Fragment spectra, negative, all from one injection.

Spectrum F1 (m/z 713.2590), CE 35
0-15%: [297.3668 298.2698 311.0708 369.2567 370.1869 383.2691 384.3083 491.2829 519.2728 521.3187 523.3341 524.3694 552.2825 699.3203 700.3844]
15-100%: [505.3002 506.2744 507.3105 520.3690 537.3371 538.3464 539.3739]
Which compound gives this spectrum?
Composition C40H41O12-; not identified further. This scan alone may not settle the call. Much of the strong signal is not assigned to this ion. RT = 4577 s

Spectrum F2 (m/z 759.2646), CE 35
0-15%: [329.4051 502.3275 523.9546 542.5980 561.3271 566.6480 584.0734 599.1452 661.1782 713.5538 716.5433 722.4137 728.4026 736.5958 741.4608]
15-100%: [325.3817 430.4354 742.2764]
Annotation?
Ion formula probably C41H43O14-. This ion alone may not settle the call. Much of the strong signal is not assigned to this ion. RT = 4578 s

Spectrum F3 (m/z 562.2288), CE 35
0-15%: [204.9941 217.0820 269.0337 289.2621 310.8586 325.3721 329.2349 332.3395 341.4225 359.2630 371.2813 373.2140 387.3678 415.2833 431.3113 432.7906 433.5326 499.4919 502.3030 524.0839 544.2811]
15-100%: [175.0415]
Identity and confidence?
Ion formula probably C28H36NO11-. RT = 4579 s

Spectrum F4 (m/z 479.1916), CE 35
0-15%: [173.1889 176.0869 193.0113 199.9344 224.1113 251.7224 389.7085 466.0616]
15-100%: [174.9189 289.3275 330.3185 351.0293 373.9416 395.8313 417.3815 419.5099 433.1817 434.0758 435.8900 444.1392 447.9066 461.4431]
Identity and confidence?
Ion formula probably C24H31O10-. Much of the strong signal is not assigned to this ion. RT = 4585 s

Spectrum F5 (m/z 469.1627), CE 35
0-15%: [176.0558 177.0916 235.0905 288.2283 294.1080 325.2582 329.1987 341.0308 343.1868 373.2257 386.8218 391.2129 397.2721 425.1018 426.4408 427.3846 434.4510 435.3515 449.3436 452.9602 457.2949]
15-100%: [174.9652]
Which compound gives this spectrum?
Ion formula probably C23H30ClO8-. (p = 0.66). RT = 4593 s.
Assigned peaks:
m/z 174.9652 C2H4ClO7-
m/z 425.1018 C20H22ClO8- loss of C3H8

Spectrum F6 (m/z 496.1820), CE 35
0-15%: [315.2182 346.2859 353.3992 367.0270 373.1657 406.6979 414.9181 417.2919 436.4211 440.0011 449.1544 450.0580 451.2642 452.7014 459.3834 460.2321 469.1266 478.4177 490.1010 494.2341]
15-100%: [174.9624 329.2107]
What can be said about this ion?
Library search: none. Candidate ion formulas, none certain: C19H36N3O6P2S- (42% of fragment height). RT = 4594 s

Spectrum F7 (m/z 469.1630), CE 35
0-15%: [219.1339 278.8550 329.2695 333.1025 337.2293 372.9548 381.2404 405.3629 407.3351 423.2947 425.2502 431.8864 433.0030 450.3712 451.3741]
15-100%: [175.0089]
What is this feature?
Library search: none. Candidate ion formulas, none certain: C22H30O9P- (29% of fragment height). RT = 4597 s

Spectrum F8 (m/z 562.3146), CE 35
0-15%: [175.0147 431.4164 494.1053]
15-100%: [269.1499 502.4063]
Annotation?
Ion formula probably C27H49NO9P-. This scan alone may not settle the call. Much of the strong signal is not assigned to this ion. The spectrum may be mixed. RT = 4600 s

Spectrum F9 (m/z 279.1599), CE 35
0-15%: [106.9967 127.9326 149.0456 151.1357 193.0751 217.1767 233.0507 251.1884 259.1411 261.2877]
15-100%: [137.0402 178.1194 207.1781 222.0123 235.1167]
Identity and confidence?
Ion formula probably C16H23O4-. Much of the strong signal is not assigned to this ion. RT = 4600 s

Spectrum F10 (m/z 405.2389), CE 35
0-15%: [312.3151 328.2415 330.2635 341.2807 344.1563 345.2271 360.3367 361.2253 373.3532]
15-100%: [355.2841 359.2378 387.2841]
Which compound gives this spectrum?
Composition C22H33N2O5-; not identified further. This scan alone may not settle the call. Much of the strong signal is not assigned to this ion. RT = 4601 s

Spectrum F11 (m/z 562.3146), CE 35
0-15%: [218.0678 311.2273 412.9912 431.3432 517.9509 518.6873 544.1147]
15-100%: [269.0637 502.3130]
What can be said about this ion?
Ion formula probably C27H49NO9P-. This scan alone may not settle the call. The spectrum may be mixed. RT = 4602 s

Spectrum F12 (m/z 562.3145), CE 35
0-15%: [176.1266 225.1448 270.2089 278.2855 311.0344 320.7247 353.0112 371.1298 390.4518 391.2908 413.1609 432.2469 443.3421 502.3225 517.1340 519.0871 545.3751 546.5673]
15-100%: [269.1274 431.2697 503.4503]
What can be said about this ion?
Ion formula probably C27H49NO9P-. This scan alone may not settle the call. (p = 0.88). RT = 4605 s.
Assigned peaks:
m/z 269.1274 C13H19NO5-•
m/z 431.2697 C25H37NO5-•

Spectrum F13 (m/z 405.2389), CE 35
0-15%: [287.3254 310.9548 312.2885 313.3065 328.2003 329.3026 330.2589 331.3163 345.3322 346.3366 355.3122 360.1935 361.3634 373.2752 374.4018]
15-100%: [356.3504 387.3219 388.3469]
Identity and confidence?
Composition C22H33N2O5-; not identified further. This scan alone may not settle the call. Much of the strong signal is not assigned to this ion. RT = 4608 s

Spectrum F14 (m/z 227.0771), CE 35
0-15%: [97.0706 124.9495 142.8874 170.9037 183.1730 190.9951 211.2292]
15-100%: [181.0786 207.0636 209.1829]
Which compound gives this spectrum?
Composition C7H15O8-; not identified further. This ion alone may not settle the call. Much of the strong signal is not assigned to this ion. RT = 4609 s

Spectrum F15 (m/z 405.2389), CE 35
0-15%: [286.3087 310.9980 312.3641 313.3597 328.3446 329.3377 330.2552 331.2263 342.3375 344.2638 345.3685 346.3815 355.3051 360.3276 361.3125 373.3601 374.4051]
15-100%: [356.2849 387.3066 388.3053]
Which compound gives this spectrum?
Composition C22H33N2O5-; not identified further. This scan alone may not settle the call. Much of the strong signal is not assigned to this ion. RT = 4610 s

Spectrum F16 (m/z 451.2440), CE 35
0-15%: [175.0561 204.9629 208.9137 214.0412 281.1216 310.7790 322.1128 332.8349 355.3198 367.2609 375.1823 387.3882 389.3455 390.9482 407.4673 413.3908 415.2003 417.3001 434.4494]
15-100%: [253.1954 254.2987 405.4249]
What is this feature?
Ion formula probably C23H35N2O7-. This ion alone may not settle the call. (p = 0.84) The spectrum may be mixed. RT = 4613 s.
Assigned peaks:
m/z 253.1954 C19H25-
m/z 375.1823 C21H27O6- loss of C2H8N2O

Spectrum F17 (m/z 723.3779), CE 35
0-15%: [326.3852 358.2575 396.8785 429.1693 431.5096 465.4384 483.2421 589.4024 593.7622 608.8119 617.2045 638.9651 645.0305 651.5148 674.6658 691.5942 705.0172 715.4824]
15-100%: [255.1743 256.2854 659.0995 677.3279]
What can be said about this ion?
Ion formula probably C34H59O16-. This scan alone may not settle the call. Much of the strong signal is not assigned to this ion. RT = 4618 s

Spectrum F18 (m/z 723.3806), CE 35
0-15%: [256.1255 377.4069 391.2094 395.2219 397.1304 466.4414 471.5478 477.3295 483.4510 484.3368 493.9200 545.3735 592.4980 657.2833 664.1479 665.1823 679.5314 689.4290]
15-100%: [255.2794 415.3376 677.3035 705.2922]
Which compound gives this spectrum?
Ion formula probably C34H59O16-. This scan alone may not settle the call. Much of the strong signal is not assigned to this ion. RT = 4621 s

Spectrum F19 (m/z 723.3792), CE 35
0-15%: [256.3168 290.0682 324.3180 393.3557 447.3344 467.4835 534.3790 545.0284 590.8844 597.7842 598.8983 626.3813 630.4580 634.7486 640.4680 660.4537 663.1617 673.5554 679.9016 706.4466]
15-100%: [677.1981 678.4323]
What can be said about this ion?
Ion formula probably C34H59O16-. This scan alone may not settle the call. Much of the strong signal is not assigned to this ion. RT = 4627 s

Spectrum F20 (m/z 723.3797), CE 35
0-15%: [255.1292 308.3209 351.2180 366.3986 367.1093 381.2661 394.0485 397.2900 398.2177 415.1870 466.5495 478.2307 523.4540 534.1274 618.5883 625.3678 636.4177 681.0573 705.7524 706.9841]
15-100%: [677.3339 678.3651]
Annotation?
Ion formula probably C34H59O16-. This scan alone may not settle the call. Much of the strong signal is not assigned to this ion. RT = 4628 s

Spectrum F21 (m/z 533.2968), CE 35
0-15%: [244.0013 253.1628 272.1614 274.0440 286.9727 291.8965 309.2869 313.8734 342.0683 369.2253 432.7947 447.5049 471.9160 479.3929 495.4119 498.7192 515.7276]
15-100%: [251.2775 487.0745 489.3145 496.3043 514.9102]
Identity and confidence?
Composition C26H45O11-; not identified further. This scan alone may not settle the call. Much of the strong signal is not assigned to this ion. RT = 4631 s

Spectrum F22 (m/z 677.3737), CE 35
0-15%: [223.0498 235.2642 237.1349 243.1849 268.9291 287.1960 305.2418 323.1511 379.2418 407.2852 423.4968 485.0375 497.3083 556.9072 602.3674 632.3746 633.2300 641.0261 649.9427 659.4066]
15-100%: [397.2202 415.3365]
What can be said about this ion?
Ion formula probably C33H57O14-. This ion alone may not settle the call. RT = 4631 s

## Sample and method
Listed for the study as a whole: Petroselinum crispum, blank sample
MS platform: LTQ-FT (Thermo Fisher Scientific)
Run details: treatment: cultivation shelf grown; organism: Petroselinum crispum; tissue: root
Project: LC-MS analysis of parsley
